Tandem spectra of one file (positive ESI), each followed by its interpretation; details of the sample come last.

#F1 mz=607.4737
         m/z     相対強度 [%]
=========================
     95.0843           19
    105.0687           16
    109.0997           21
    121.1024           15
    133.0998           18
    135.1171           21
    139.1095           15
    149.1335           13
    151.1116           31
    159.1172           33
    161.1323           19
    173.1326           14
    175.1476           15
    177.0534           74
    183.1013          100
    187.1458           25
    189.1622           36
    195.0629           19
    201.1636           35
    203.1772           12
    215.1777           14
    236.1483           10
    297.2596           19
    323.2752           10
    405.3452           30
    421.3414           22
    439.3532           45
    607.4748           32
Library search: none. No formula scored well. By mass alone: 173.1326 C13H17+, 151.1116 C10H15O+, 135.1171 C10H15+, 105.0687 C8H9+, 95.0843 C7H11+. RT 995 s.

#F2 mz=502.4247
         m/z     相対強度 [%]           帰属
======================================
     95.0871           11
    107.0852            5     C8H11+
    109.1015           14     C8H13+
    123.1178            7
    129.1247            6
    137.1332            6
    163.1434            6
    191.1849           12
    203.1795            9    C15H23+
    205.0502            5
    205.1951           17    C15H25+
    215.1810            8
    217.1940           15    C16H25+
    229.1376           11
    229.1988           10
    231.1672            5
    289.2154            7  C19H29O2+
    297.2595            5
    407.3633           10 C30H47+ loss of C2H9NO3
    409.3836           14
    421.3838           11
    424.3759            4 C26H50NO3+ loss of C6H6
    425.3764          100 C30H49O+ loss of C2H7NO2
    426.3785           18
    467.3801           22
    468.4062            6
    485.3397            5
    485.4035            7
Likely formula C32H52O3 ([M+NH4]+, ion C32H56NO3+). RT 996 s.
Ranked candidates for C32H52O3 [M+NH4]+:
  13% 3Beta-acetoxy-eupha-7,25-dien-24(R)-ol, C=C(C)C(O)CCC(C)C1CCC2(C)C3=CCC4C(C)(C)C(OC(C)=O)CCC4(C)C3CCC12C
  5% C=C(C)C(O)CCC(=C)C1CCC2(C)C1CCC1C3(C)CCC(OC(C)=O)C(C)(C)C3CCC12C
  82% other

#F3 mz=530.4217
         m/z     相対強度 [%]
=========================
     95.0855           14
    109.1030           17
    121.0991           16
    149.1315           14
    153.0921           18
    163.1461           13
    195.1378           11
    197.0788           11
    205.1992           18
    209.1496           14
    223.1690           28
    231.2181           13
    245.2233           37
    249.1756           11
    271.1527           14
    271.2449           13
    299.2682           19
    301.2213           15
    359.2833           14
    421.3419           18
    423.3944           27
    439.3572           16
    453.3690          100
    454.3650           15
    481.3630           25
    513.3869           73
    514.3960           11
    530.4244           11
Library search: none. No formula scored well. Neutral losses: C3H9NO2 to 439.3572. By mass alone: 95.0855 C7H11+. RT 1000 s.

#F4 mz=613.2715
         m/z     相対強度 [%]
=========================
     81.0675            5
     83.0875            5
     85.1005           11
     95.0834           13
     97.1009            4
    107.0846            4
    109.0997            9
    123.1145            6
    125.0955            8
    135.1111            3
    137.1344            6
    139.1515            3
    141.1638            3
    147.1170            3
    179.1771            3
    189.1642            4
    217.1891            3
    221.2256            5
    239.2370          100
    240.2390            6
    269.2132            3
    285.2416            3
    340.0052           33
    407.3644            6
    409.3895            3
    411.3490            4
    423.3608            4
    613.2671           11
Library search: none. Candidate ion formulas, none certain: C30H42N2NaO10+ (65% of fragment height). By mass alone: 85.1005 C6H13+. RT 1001 s.

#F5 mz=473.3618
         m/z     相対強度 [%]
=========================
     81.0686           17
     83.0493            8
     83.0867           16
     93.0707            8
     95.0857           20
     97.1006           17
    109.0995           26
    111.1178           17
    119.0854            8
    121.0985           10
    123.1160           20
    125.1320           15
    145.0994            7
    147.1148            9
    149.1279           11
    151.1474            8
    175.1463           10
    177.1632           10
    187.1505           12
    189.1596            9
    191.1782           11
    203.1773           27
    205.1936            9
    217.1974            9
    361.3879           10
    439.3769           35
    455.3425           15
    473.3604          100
The ion is C30H49O4+. Possibly formed in the source. RT 1002 s.

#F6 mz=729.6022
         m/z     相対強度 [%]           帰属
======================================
     81.0701            5      C6H9+
     95.0847            7     C7H11+
     97.0986            5
    109.1004            8     C8H13+
    111.1152            9
    123.1169            8     C9H15+
    133.0991            6
    135.1154            7    C10H15+
    137.1299           18
    147.1156            6    C11H15+
    149.1294            6
    153.1265            4   C10H17O+
    165.1302            5
    175.1490            6
    177.1664            4
    191.1423            4   C13H19O+
    193.1937            6    C14H25+
    217.1940           12    C16H25+
    235.2031           31
    237.1480           21  C14H21O3+
    243.2070            7
    253.2142           92  C16H29O2+
    254.2155            7
    271.2248          100  C16H31O3+
    272.2321            8
    289.2345           44  C16H33O4+
    441.3677           69
    442.3770            9
Tentative composition C46H81O6+. RT 1003 s.

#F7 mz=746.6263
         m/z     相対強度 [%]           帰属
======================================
     83.0848            3
     95.0848            3
     97.0998            6     C7H13+
    111.1138            3
    121.0974            3
    125.1320            3
    133.0983            3
    135.1121            3
    137.1324           10    C10H17+
    151.1496            4
    157.1207            3
    161.1287            3
    163.1503            3
    191.1757            4
    193.1955            3
    203.1797            2
    217.1966            8
    235.2020           17
    253.2137           57  C16H29O2+
    254.2168            5
    271.2256          100  C16H31O3+
    272.2225            4
    289.2351           68  C16H33O4+
    290.2386            7
    291.2295            3
    441.3700           45  C30H49O2+
    442.3737            7
    729.6089            3
Tentative composition C46H84NO6+. RT 1004 s.

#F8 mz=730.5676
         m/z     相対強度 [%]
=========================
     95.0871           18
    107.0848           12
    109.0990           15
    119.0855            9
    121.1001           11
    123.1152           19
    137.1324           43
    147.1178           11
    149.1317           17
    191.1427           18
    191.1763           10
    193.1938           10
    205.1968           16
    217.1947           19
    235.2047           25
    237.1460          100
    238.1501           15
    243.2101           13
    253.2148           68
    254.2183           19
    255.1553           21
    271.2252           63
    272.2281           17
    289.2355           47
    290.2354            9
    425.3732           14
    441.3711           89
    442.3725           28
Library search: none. No formula scored well. By mass alone: 137.1324 C10H17+, 119.0855 C9H11+, 107.0848 C8H11+. RT 1008 s.

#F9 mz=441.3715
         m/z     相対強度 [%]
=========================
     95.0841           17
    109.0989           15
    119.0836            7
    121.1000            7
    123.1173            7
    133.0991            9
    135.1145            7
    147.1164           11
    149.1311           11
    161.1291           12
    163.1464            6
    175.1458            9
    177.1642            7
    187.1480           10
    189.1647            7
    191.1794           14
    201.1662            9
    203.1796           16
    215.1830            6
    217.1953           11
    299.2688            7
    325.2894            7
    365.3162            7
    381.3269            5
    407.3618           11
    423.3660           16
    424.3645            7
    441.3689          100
The ion is C30H49O2+. This scan alone may not settle the call. RT 1009 s.

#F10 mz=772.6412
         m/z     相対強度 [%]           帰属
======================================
     95.0851            4     C7H11+
    109.0999            3
    111.1164            3
    123.1172            4
    135.1156            3
    137.1340            4
    149.1295            2
    151.1459            2
    179.1815            2
    189.1578            3
    191.1789            6    C14H23+
    205.1918            2
    217.1916            6
    219.1728            5   C15H23O+
    233.1873            3
    235.2044           19   C16H27O+
    253.2138           19  C16H29O2+
    271.2302            3
    277.2140            4  C18H29O2+
    295.2257           68  C18H31O3+
    296.2287            7
    313.2357          100  C18H33O4+
    314.2378           10
    331.2460           54  C18H35O5+
    332.2509            7
    407.3652            6    C30H47+
    425.3767           42   C30H49O+
    426.3774           12
Likely formula C48H82O6 ([M+NH4]+, ion C48H86NO6+). RT 1012 s.

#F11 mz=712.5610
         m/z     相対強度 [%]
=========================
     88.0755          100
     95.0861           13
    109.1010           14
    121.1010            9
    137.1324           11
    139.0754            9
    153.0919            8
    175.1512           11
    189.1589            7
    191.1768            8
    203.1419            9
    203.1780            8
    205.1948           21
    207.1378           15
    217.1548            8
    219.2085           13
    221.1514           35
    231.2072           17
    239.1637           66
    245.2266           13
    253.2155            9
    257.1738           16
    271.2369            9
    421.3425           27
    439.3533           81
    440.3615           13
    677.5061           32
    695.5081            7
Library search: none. No formula scored well. By mass alone: 139.0754 C8H11O2+, 137.1324 C10H17+, 109.1010 C8H13+, 88.0755 C4H10NO+. RT 1014 s.

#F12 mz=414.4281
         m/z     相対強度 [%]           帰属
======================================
     81.0704            2
     85.1013            3
     95.0840            3
     97.1010            4
    109.0998            4     C8H13+
    123.1187            4
    295.2987            6
    379.3923          100 C26H51O+ loss of H2O + NH3
    380.3939           19
    396.3889           17
    397.4008           53 C26H53O2+ loss of NH3
    398.4029            8
Likely formula C26H52O2 ([M+NH4]+, ion C26H56NO2+). This scan alone may not settle the call. RT 1015 s.

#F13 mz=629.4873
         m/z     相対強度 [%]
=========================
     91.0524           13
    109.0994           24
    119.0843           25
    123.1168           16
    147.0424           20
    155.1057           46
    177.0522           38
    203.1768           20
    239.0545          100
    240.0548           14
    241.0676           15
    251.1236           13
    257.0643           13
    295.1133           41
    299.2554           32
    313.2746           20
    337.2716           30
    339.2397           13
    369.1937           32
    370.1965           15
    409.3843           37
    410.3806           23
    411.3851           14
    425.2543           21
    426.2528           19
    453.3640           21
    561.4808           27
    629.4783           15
Tentative composition C38H65N2O5+. This ion alone may not settle the call. RT 1017 s.

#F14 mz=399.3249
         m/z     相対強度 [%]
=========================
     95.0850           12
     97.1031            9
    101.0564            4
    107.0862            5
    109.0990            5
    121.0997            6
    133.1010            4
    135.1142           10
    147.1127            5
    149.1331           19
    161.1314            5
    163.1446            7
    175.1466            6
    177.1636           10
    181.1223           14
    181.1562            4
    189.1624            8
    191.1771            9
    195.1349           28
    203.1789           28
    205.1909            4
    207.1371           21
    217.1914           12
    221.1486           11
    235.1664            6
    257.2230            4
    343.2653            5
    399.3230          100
The ion is C27H43O2+. RT 1019 s.

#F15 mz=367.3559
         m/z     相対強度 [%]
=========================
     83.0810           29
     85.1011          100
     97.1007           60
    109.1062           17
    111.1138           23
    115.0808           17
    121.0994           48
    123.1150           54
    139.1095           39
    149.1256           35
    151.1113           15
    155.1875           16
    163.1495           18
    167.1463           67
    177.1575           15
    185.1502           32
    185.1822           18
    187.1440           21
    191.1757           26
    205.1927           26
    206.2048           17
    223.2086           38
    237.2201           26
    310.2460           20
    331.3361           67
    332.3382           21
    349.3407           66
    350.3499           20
Tentatively the lipid FA 24:1 (C24H46O2, [M+H]+). Much of the strong signal is not assigned to this ion. RT 1020 s.

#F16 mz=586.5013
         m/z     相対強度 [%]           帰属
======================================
     81.0695            3
     95.0836            4
     97.1013            2
    109.1009            4     C8H13+
    111.0796            2
    111.1157            3
    121.1000            7
    123.1144            3
    125.1300            3
    135.1145           10
    161.1324            2
    177.0536           12   C10H9O3+
    178.0555            3
    179.1409            3
    217.1937           11    C16H25+
    235.2052           46   C16H27O+
    236.2073            4
    253.2138           43  C16H29O2+
    254.2213            5
    277.2111            8
    295.2257          100  C18H31O3+
    296.2295           10
    301.1836            5
    313.2360           37  C18H33O4+
    314.2357            4
    443.3171            3
    461.3992            3
    568.4332            2
Tentative composition C34H68NO6+. RT 1020 s.

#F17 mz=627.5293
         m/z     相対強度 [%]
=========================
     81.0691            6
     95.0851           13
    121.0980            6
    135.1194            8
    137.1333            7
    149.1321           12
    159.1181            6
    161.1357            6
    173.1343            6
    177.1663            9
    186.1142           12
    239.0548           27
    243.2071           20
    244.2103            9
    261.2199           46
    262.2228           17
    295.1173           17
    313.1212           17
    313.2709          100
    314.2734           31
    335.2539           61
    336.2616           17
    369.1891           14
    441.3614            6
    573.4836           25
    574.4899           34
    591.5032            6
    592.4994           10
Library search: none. Candidate ion formulas, none certain: C36H71N2O6+ (72% of fragment height). By mass alone: 95.0851 C7H11+, 81.0691 C6H9+. RT 1021 s.

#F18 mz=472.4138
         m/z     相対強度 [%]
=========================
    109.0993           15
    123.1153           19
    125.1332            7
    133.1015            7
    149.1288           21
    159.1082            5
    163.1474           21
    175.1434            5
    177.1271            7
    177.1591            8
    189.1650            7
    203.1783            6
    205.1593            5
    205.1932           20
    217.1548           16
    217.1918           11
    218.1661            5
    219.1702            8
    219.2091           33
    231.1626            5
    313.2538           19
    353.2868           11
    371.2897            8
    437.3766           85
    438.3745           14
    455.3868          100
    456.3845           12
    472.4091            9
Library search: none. Candidate ion formulas, none certain: C31H54NO2+ (48% of fragment height). Under C31H54NO2+: main product ions: 455.3868 C31H51O2+, 437.3766 C31H49O+, 219.2091 C16H27+, 205.1932 C15H25+, 203.1783 C15H23+, 177.1271 C12H17O+, 163.1474 C12H19+, 123.1153 C9H15+. Neutral losses: NH3 to 455.3868, H2O + NH3 to 437.3766. RT 1022 s.

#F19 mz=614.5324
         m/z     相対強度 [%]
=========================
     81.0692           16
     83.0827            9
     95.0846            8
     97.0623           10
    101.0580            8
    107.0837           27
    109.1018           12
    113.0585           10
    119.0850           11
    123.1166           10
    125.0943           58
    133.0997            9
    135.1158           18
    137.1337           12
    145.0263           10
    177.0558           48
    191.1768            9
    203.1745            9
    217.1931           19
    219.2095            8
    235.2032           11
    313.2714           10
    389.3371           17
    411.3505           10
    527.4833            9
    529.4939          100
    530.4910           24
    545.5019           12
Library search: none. No formula scored well. By mass alone: 135.1158 C10H15+, 123.1166 C9H15+, 119.0850 C9H11+, 95.0846 C7H11+, 81.0692 C6H9+. RT 1023 s.

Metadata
Organism: Euphorbia myrsinites
MS platform: Maxis II q-TOF
Preparation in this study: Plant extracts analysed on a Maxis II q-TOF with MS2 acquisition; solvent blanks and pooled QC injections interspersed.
Project: Various plant parts
Repository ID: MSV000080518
